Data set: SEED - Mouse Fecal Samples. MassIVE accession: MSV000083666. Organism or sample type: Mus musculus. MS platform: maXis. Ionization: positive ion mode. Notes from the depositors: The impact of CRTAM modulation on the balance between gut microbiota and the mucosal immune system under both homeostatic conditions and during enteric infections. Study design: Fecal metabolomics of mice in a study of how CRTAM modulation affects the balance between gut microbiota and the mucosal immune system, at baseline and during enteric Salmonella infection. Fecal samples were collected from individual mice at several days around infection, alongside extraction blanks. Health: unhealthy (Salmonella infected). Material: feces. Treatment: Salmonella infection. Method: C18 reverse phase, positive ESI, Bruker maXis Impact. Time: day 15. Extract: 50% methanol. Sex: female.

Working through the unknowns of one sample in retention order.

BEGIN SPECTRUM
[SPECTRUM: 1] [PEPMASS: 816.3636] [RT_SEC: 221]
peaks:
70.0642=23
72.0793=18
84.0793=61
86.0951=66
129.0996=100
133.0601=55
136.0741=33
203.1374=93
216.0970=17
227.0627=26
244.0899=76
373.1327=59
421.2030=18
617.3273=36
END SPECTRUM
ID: By mass alone: 86.0951 C5H12N+, 84.0793 C5H10N+, 72.0793 C4H10N+, 70.0642 C4H8N+. Commonly read as 86.0951 (leucine or isoleucine immonium), 84.0793 (lysine or pipecolate immonium), 70.0642 (proline immonium), though other structures fit.

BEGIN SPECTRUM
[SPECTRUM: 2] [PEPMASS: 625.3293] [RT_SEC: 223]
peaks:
101.0692=75 (C4H9N2O+)
120.0786=99
132.0999=25 (C6H14NO2+)
191.1155=59 (C11H15N2O+)
200.1005=29 (C8H14N3O3+)
219.1101=56 (C12H15N2O2+)
231.1105=31 (C13H15N2O2+)
248.1364=24 (C13H18N3O2+)
279.1672=24 (C15H23N2O3+)
347.1678=100 (C17H23N4O4+)
348.1709=22
389.2146=30 (C20H29N4O4+)
622.0240=82
623.0270=22
END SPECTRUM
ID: Ion formula probably C32H45N6O7+.
Possible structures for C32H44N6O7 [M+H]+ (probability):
  CCC(C)C(NC(=O)C(Cc1ccccc1)NC(=O)C(C)NC(=O)C(C)NC(=O)CNC(=O)C(N)Cc1ccccc1)C(=O)O (in silico) (0.11)
  Cc1cc(C(N)=O)cc(C)c1CC(N)C(=O)NC(C)C(=O)NCC(=O)NC(Cc1ccccc1)C(=O)NC(CC(C)C)C(=O)O (0.04)
  none of these (0.85)

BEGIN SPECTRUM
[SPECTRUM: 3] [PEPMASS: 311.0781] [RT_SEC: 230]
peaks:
92.0481=18 (C6H6N+ (piece *c1ccc(N)cc1))
108.0426=42 (C6H6NO+)
141.0504=5
154.0595=10 (C6H8N3O2+ (piece *Nc1cc(OC)nc(OC)n1))
155.0663=10
156.0092=38 (C6H6NO2S+ (piece *S(=O)(=O)c1ccc(N)cc1))
156.0745=100 (C6H10N3O2+ (piece *Nc1cc(OC)nc(OC)n1))
157.0769=4
173.0565=9
218.0200=7 (C6H8N3O4S+ (piece *S(=O)(=O)Nc1cc(OC)nc(OC)n1))
230.0762=5
245.1003=12 (C12H13N4O2+)
311.0771=12 (C12H15N4O4S+ precursor)
END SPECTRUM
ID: Likely Sulfadimethoxine, COc1cc(NS(=O)(=O)c2ccc(N)cc2)nc(OC)n1 (C12H14N4O4S, [M+H]+). Likely class: Benzene and substituted derivatives.
Possible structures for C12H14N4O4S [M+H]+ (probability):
  Sulfadimethoxine, COc1cc(NS(=O)(=O)c2ccc(N)cc2)nc(OC)n1 (0.79)
  sulphamoprine, COc1cc(OC)nc(NS(=O)(=O)c2ccc(N)cc2)n1 (0.09)
  Sulfadoxine, COc1ncnc(NS(=O)(=O)c2ccc(N)cc2)c1OC (0.05)
  none of these (0.07)

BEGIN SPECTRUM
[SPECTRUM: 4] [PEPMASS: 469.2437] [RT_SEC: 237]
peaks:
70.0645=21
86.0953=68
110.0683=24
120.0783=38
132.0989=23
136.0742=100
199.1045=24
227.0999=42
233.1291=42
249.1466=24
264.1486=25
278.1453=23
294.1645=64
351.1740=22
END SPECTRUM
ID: By mass alone: 86.0953 C5H12N+, 70.0645 C4H8N+. Commonly read as 86.0953 (leucine or isoleucine immonium), 70.0645 (proline immonium), though other structures fit.

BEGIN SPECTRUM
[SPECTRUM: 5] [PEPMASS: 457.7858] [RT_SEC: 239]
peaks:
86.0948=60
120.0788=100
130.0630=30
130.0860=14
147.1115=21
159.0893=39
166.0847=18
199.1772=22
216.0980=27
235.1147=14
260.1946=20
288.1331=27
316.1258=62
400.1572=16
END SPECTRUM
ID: By mass alone: 130.0860 C6H12NO2+, 86.0948 C5H12N+. Commonly read as 86.0948 (leucine or isoleucine immonium), though other structures fit.

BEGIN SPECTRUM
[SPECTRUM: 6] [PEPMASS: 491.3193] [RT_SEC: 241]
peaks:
84.0807=8 (C5H10N+)
86.0956=44 (C5H12N+)
87.0985=8
110.0694=12 (C5H8N3+)
120.0789=100
121.0810=8
142.9372=10
159.0891=12 (C10H11N2+)
185.1625=41 (C10H21N2O+)
201.1154=7
213.1585=21 (C11H21N2O2+)
233.1630=20 (C14H21N2O+)
261.1590=10 (C15H21N2O2+)
279.1671=21 (C15H23N2O3+)
END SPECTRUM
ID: [M+H]+ of C26H42N4O5; a weak lead is CC(C)CC(N)C(=O)NC(CC(C)C)C(=O)NC(C(=O)NC(Cc1ccccc1)C(=O)O)C(C)C or something close to it. Likely class: Polypeptides.

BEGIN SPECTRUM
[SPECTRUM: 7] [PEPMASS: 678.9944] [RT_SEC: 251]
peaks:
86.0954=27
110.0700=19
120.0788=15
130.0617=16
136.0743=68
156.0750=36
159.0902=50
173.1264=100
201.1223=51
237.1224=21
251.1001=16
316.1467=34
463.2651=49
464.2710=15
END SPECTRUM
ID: By mass alone: 159.0902 C10H11N2+, 86.0954 C5H12N+. Commonly read as 159.0902 (tryptophan immonium), 86.0954 (leucine or isoleucine immonium), though other structures fit.

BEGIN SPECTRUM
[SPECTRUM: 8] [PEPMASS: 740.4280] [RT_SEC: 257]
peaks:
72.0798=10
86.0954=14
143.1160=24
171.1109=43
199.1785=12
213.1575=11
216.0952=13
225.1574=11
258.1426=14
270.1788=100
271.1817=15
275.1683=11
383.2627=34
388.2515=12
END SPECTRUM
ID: By mass alone: 86.0954 C5H12N+, 72.0798 C4H10N+.

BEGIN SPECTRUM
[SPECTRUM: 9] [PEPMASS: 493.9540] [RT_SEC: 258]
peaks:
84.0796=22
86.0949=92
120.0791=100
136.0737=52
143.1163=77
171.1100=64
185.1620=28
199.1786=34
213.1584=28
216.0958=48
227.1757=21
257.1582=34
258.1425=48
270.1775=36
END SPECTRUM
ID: By mass alone: 86.0949 C5H12N+, 84.0796 C5H10N+. Commonly read as 86.0949 (leucine or isoleucine immonium), 84.0796 (lysine or pipecolate immonium), though other structures fit.

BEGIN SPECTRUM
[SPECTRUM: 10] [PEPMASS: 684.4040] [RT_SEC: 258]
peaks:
86.0950=29 (C5H12N+)
120.0781=34
129.1010=35 (C6H13N2O+)
136.0739=50 (C8H10NO+)
159.0902=33 (C10H11N2+)
180.1002=32 (C10H14NO2+)
188.0665=35 (C7H6N7+)
205.0957=27 (C11H13N2O2+)
223.1040=100
229.1527=66 (C11H21N2O3+)
244.1026=93 (C8H14N5O4+)
299.1373=66 (C17H19N2O3+)
301.1503=46
343.1729=42
END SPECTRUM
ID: Ion C35H54N7O7+, likely [M+H]+ of C35H53N7O7; structure open. This scan alone may not settle the call.
Possible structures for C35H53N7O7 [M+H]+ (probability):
  CCC(C)C(NC(=O)C(NC(=O)C(Cc1c[nH]c2ccccc12)NC(=O)CN)C(C)C)C(=O)N1CCCC1C(=O)NC(CC(C)C)C(=O)O (in silico) (0.12)
  none of these (0.88)

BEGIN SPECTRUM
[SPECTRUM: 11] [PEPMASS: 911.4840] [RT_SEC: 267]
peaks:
120.0791=51
187.1058=18 (C8H15N2O3+)
215.1008=49
261.1571=16 (C15H21N2O2+)
279.1681=20 (C15H23N2O3+)
362.1688=100
363.1718=20
419.2260=26
475.2518=24
532.2741=20
550.3201=16
615.3116=20
633.3207=26
762.3794=24
END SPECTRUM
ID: Ion C45H67N8O12+, likely [M+H]+ of C45H66N8O12; structure open.

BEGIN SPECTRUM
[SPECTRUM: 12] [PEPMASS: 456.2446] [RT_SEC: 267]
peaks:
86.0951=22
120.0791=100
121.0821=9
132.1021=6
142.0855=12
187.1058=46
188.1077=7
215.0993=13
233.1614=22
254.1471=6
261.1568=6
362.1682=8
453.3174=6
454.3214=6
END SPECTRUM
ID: By mass alone: 142.0855 C7H12NO2+, 86.0951 C5H12N+. Commonly read as 86.0951 (leucine or isoleucine immonium), though other structures fit.

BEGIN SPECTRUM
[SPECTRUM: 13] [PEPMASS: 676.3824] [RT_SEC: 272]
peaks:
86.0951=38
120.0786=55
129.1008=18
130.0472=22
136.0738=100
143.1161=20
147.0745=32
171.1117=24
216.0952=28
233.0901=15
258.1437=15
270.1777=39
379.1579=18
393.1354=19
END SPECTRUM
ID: By mass alone: 147.0745 C5H11N2O3+, 86.0951 C5H12N+. Commonly read as 86.0951 (leucine or isoleucine immonium), though other structures fit.

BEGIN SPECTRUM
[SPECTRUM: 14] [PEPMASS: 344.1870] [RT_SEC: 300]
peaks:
139.0182=7
155.1408=11 (C10H19O+)
212.1465=5
222.1829=44 (C14H24NO+)
223.1686=9 (C14H23O2+)
239.1441=100 (C14H23OS+)
240.1466=12
240.1926=12 (C14H26NO2+)
241.1388=5
258.1491=4 (C13H24NO2S+)
280.1719=5 (C16H26NOS+)
284.1677=5
344.1866=12 (C17H30NO4S+ precursor)
END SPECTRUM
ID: Ion formula probably C17H30NO4S+.

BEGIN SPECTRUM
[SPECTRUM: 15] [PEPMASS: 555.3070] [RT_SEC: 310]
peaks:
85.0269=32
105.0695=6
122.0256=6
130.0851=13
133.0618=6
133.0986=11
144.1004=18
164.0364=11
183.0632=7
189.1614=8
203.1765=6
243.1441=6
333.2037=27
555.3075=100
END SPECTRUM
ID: By mass alone: 105.0695 C8H9+.
